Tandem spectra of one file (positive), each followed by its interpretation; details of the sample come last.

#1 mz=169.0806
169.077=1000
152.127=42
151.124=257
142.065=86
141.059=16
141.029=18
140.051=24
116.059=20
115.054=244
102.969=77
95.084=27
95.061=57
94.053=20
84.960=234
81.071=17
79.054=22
Small ions: 95.061 C5H7N2+, 81.071 C6H9+. No formula scored well. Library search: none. RT = 2.6 min

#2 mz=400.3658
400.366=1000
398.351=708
Candidate ion formulas, none certain: C26H46N3+ (score 0.08, explains 61%). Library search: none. RT = 4.9 min

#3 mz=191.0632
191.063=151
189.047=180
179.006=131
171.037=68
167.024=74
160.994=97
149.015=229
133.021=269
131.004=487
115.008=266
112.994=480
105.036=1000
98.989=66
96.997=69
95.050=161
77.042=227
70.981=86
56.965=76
Precursor loses C3H6 to 149.015. No formula scored well. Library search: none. RT = 4.6 min

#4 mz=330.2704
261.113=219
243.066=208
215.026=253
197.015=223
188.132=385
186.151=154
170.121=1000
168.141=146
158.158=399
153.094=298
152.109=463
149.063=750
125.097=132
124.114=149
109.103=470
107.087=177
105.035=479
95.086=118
Small ions: 124.114 C8H14N+, 109.103 C8H13+, 107.087 C8H11+. No formula scored well. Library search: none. RT = 4.5 min

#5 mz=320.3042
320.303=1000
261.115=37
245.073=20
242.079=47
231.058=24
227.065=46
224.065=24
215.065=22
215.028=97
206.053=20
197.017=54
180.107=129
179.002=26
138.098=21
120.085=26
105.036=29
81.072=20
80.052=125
No formula scored well. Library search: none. RT = 5.3 min

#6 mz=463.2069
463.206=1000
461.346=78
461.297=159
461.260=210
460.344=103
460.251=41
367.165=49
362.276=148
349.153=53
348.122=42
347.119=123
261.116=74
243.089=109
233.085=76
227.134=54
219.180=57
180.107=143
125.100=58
No formula scored well. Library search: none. RT = 5.4 min

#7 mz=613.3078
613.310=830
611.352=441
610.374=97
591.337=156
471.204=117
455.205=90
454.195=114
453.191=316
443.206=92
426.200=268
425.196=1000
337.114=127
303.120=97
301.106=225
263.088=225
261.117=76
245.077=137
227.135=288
Tentative composition C29H48NaO12+. RT = 5.7 min

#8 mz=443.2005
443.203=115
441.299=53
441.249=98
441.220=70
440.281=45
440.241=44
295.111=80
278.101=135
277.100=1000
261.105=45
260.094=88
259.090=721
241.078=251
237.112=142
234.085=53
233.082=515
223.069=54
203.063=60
Candidate ion formulas, none certain: C24H31N2O4S+ (score 0.09, explains 83%). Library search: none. RT = 4.0 min

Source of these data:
Organism: Homo sapiens
MS platform: impact
Run details: material: Urine; method: C18 RP-UHPLC, positive mode, Bruker Maxis Impact
Project: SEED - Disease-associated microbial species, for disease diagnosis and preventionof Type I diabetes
